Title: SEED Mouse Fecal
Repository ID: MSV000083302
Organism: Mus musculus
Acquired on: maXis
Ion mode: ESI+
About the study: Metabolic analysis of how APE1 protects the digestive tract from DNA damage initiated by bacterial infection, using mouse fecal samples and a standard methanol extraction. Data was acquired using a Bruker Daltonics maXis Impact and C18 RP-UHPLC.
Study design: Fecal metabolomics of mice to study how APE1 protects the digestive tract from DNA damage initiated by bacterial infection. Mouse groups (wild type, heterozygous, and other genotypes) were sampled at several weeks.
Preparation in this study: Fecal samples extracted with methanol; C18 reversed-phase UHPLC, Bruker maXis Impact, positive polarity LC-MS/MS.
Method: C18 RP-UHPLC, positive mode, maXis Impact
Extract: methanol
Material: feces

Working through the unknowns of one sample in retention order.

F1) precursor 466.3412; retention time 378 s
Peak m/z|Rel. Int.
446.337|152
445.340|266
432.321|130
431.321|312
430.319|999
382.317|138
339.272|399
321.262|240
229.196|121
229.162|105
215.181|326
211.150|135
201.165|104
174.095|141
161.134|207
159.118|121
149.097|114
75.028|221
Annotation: Fragment formulas: 430.319 C27H44NOS+, 215.181 C16H23+, 75.028 C3H7S+. Tentatively CSCCNC(=O)CCC(C)C1CCC2C3CCC4CC(O)CCC4(C)C3CC(O)C12C (C27H47NO3S, [M+H]+). Class: Steroids and steroid derivatives. (p = 0.54).
Candidates for C27H47NO3S [M+H]+, with the chance of each: CSCCNC(=O)CCC(C)C1CCC2C3CCC4CC(O)CCC4(C)C3CC(O)C12C 0.54; CSCCNC(=O)CCC(C)C1CCC2C3C(O)CC4CC(O)CCC4(C)C3CCC12C 0.06; none of these 0.40

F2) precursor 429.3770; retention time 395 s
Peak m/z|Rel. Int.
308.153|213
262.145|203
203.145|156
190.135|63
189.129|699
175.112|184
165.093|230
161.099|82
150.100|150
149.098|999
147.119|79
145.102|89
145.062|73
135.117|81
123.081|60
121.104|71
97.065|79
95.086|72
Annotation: Ion formula C29H49O2+; adduct and structure open. This scan alone may not settle the call. (p = 0.91)

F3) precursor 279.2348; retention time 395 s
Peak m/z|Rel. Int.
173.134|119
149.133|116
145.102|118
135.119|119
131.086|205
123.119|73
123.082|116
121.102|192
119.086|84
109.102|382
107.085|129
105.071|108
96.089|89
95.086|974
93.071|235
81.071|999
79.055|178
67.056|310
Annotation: Peaks explained: 109.102 C8H13+, 95.086 C7H11+, 81.071 C6H9+, 67.056 C5H7+. Probably FA 18:3, C18H30O2, as [M+H]+. (p = 0.81)

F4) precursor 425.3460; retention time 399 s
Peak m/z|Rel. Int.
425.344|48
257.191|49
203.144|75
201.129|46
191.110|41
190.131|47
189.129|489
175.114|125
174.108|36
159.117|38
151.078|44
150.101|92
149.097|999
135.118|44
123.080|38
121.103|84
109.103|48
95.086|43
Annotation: [M+H]+ of C29H44O2; a weak lead is alpha-Tocotrienol, CC(C)=CCCC(C)=CCCC(C)=CCCC1(C)CCc2c(C)c(O)c(C)c(C)c2O1 or something close to it. Class: Prenol lipids. This scan alone may not settle the call. (p = 0.51).
Candidates for C29H44O2 [M+H]+, with the chance of each: alpha-Tocotrienol, CC(C)=CCCC(C)=CCCC(C)=CCCC1(C)CCc2c(C)c(O)c(C)c(C)c2O1 0.38; CC(=CCCC(C)=CCCC(C)=CCCC1(C)CCc2c(C)cc(C)c(C)c2O1)CO (in silico) 0.09; none of these 0.53

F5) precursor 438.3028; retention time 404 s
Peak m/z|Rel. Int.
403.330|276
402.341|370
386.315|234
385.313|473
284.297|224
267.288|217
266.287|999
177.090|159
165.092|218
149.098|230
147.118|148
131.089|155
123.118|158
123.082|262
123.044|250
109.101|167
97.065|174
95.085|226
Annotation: A weak lead: LPE O-16:1, C21H44NO6P, [M+H]+. This scan alone may not settle the call. (p = 0.64)

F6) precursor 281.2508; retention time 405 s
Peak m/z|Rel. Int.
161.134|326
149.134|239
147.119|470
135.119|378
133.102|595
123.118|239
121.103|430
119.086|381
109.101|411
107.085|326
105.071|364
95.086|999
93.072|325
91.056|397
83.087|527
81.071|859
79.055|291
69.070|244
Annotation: Fragments: 95.086 C7H11+, 81.071 C6H9+. A weak lead: FA 18:1;O, C18H34O3, [M+H-H2O]+. (p = 0.56)

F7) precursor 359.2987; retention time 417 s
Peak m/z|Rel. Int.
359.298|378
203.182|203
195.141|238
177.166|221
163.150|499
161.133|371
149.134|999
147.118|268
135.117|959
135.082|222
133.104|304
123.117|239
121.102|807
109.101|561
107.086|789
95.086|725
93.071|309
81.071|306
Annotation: Fragment formulas: 149.134 C11H17+, 135.117 C10H15+. Tentatively Lithocholic acid, CC(CCC(=O)O)C1CCC2C3CCC4CC(O)CCC4(C)C3CCC12C (C24H40O3, [M+H-H2O]+). Class: Steroids and steroid derivatives. (p = 0.59).
Candidates for C24H40O3 [M+H-H2O]+, with the chance of each: Lithocholic acid, CC(CCC(=O)O)C1CCC2C3CCC4CC(O)CCC4(C)C3CCC12C 0.59; CC(CCC(=O)O)C1CCC2C3CCC4CCCC(O)C4(C)C3CCC12C 0.04; 7alpha-Hydroxy-5beta-cholan-24-oic Acid, CC(CCC(=O)O)C1CCC2C3C(O)CC4CCCCC4(C)C3CCC12C 0.03; none of these 0.34

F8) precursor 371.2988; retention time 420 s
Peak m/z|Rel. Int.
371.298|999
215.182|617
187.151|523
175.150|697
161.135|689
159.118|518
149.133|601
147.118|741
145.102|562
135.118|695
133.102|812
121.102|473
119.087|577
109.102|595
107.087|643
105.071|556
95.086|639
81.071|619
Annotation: Likely formula C25H42O4 ([M+H-2H2O]+, ion C25H39O2+). Class: Steroids and steroid derivatives. This scan alone may not settle the call. (p = 0.76).
Candidates, with the chance of each: COC(=O)CCC(C)C1CCC2C3CCC4C=CCCC4(C)C3CC(O)C12C as [M+H-H2O]+ 0.16; BIDD:PXR0105, COC(=O)CCC(C)C1CCC2C3CCC4CC(=O)CCC4(C)C3CCC12C as [M+H-H2O]+ 0.07; COC(=O)CCC(C)C1CCC2C3CCC4C=CCCC4(C)C3C=CC12C as [M+H]+ 0.04; COC1CC2C(CCC3CC(O)CCC32C)C2CCC(C(C)CCC(=O)O)C12C as [M+H-2H2O]+ 0.04; COC1CCC2(C)C(C1)CC(O)C1C2CCC2(C)C(C(C)CCC(=O)O)CCC12 as [M+H-2H2O]+ 0.03; none of these 0.66

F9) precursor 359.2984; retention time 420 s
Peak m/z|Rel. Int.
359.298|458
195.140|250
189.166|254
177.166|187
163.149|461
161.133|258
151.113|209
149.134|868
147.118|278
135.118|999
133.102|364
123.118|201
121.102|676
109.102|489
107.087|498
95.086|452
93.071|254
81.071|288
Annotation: Tentatively Lithocholic acid, CC(CCC(=O)O)C1CCC2C3CCC4CC(O)CCC4(C)C3CCC12C (C24H40O3, [M+H-H2O]+). Class: Steroids and steroid derivatives. (p = 0.60).
Candidates for C24H40O3 [M+H-H2O]+, with the chance of each: Lithocholic acid, CC(CCC(=O)O)C1CCC2C3CCC4CC(O)CCC4(C)C3CCC12C 0.60; CC(CCC(=O)O)C1CCC2C3CCC4CCCC(O)C4(C)C3CCC12C 0.04; 7alpha-Hydroxy-5beta-cholan-24-oic Acid, CC(CCC(=O)O)C1CCC2C3C(O)CC4CCCCC4(C)C3CCC12C 0.03; none of these 0.33

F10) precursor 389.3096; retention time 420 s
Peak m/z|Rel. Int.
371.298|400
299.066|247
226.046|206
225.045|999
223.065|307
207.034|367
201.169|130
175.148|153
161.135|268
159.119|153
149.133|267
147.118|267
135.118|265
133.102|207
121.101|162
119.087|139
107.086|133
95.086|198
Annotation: Fragment formulas: 371.298 C25H39O2+, 161.135 C12H17+. Ion formula C25H41O3+; adduct and structure open. Class: Steroids and steroid derivatives. (p = 1.00)

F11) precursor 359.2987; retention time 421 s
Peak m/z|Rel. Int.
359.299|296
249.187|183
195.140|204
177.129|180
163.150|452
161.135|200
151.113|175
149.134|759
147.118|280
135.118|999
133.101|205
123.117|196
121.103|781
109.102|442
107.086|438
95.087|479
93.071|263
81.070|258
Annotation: Tentatively Lithocholic acid, CC(CCC(=O)O)C1CCC2C3CCC4CC(O)CCC4(C)C3CCC12C (C24H40O3, [M+H-H2O]+). Class: Steroids and steroid derivatives. (p = 0.59).
Candidates for C24H40O3 [M+H-H2O]+, with the chance of each: Lithocholic acid, CC(CCC(=O)O)C1CCC2C3CCC4CC(O)CCC4(C)C3CCC12C 0.59; CC(CCC(=O)O)C1CCC2C3CCC4CCCC(O)C4(C)C3CCC12C 0.04; 7alpha-Hydroxy-5beta-cholan-24-oic Acid, CC(CCC(=O)O)C1CCC2C3C(O)CC4CCCCC4(C)C3CCC12C 0.03; none of these 0.34

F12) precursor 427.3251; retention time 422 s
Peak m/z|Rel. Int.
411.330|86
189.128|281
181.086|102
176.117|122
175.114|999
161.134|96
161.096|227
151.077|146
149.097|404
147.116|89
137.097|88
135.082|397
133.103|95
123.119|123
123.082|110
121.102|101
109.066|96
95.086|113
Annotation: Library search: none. Tentative formulas, best first: C28H43O3+ (92% of fragment height). Under C28H43O3+: fragments: 189.128 C13H17O+, 175.114 C12H15O+, 161.096 C11H13O+, 151.077 C9H11O2+, 149.097 C10H13O+, 135.082 C9H11O+.

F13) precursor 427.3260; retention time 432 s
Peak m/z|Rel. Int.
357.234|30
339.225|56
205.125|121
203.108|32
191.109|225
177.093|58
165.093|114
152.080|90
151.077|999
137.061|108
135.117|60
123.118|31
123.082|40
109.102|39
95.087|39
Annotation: Fragment formulas: 205.125 C13H17O2+, 191.109 C12H15O2+, 165.093 C10H13O2+, 151.077 C9H11O2+, 137.061 C8H9O2+, 135.117 C10H15+. Tentative composition C28H43O3+. Class: Prenol lipids. (p = 0.82).
Candidates for C28H42O3 [M+H]+, with the chance of each: 13'-Hydroxy-gamma-tocotrienol, CC(=CCCC(C)=CCCC(C)=CCCC1(C)CCc2cc(O)c(C)c(C)c2O1)CO 0.30; none of these 0.70

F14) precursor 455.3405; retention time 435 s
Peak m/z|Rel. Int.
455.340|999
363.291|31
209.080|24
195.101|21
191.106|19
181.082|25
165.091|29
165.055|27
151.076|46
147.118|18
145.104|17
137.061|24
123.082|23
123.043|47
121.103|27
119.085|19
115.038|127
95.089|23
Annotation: Tentative composition C24H48NaO6+. This scan alone may not settle the call. (p = 0.77)

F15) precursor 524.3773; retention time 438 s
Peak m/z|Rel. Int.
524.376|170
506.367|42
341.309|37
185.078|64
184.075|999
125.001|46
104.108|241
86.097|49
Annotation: Ion formula C26H55NO7P+; adduct and structure open. Class: Glycerophospholipids. This scan alone may not settle the call. (p = 0.98)

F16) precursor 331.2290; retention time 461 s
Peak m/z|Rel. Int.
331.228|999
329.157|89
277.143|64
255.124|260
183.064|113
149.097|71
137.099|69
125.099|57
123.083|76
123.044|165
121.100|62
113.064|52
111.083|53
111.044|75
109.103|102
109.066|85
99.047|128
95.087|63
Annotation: Tentative composition C21H31O3+. This scan alone may not settle the call. (p = 0.71).
Candidates for C21H30O3 [M+H]+, with the chance of each: 6beta-hydroxyprogesterone, CC(=O)C1CCC2C3CC(O)C4=CC(=O)CCC4(C)C3CCC12C 0.22; none of these 0.78

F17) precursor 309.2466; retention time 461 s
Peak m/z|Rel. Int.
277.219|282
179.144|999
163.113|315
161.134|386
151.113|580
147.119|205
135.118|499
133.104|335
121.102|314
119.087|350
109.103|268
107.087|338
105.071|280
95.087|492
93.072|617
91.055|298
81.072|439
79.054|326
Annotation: Peaks explained: 179.144 C12H19O+, 93.072 C7H9+. A weak lead: FA 18:3;O methyl ester, C19H32O3, [M+H]+. (p = 0.63)

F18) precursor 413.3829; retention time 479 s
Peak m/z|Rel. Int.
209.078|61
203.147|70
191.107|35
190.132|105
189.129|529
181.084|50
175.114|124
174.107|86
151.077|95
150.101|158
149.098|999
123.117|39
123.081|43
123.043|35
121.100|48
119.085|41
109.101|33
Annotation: Fragment formulas: 189.129 C13H17O+, 175.114 C12H15O+, 149.098 C10H13O+. Likely alpha-Tocopherol, Cc1c(C)c2c(c(C)c1O)CCC(C)(CCCC(C)CCCC(C)CCCC(C)C)O2 or a close isomer (C29H50O2, [M+H-H2O]+). (p = 0.87).
Candidates for C29H50O2 [M+H-H2O]+, with the chance of each: alpha-Tocopherol, Cc1c(C)c2c(c(C)c1O)CCC(C)(CCCC(C)CCCC(C)CCCC(C)C)O2 0.87; none of these 0.13

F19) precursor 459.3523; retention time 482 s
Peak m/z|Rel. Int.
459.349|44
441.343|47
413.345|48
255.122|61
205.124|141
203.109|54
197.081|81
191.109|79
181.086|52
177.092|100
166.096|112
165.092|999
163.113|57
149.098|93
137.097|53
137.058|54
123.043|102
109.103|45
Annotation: Main product ions: 205.124 C13H17O2+, 177.092 C11H13O2+, 165.092 C10H13O2+. Tentative composition C29H47O4+. Class: Prenol lipids. (p = 0.52)

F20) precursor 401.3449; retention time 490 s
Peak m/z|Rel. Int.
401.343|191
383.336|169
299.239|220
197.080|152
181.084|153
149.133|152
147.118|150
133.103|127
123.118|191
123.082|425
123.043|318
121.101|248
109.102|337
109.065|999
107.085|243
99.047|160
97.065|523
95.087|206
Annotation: Fragments: 123.082 C8H11O+, 121.101 C9H13+, 109.102 C8H13+, 109.065 C7H9O+, 107.085 C8H11+, 97.065 C6H9O+. Tentative composition C27H45O2+. (p = 0.86)

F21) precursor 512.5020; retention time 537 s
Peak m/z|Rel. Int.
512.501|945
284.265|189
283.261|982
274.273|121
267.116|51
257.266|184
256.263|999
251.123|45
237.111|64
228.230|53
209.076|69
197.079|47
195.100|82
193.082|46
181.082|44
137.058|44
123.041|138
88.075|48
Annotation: Tentative composition C32H66NO3+. This scan alone may not settle the call. (p = 0.67)

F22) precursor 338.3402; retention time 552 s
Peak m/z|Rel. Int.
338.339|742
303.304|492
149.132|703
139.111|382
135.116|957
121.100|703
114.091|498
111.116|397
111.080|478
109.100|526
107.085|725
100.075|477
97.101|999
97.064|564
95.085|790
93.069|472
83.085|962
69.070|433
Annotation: Peaks explained: 135.116 C10H15+, 121.100 C9H13+, 107.085 C8H11+, 97.101 C7H13+, 95.085 C7H11+, 83.085 C6H11+. Likely formula C22H43NO ([M+H]+, ion C22H44NO+). Class: Fatty Acyls. (p = 0.97)

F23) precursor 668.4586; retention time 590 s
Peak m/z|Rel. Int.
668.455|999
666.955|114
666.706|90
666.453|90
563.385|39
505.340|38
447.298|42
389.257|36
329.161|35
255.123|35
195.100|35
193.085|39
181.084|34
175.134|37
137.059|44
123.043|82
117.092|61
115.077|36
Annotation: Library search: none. Formula: undetermined.

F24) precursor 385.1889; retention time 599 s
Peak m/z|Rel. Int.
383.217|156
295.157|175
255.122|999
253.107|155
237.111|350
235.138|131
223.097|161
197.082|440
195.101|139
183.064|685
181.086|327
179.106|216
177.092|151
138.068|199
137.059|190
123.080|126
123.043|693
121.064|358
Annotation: Fragment formulas: 237.111 C11H18NaO4+, 197.082 C10H13O4+. Tentative composition C17H30NaO8+. (p = 0.60)

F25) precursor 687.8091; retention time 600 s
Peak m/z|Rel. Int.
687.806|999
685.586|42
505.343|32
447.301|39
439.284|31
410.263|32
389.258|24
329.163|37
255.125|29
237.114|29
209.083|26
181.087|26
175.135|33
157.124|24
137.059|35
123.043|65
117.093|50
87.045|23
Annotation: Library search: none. Formula: undetermined. Small ions: 117.093 C6H13O2+, 87.045 C4H7O2+.
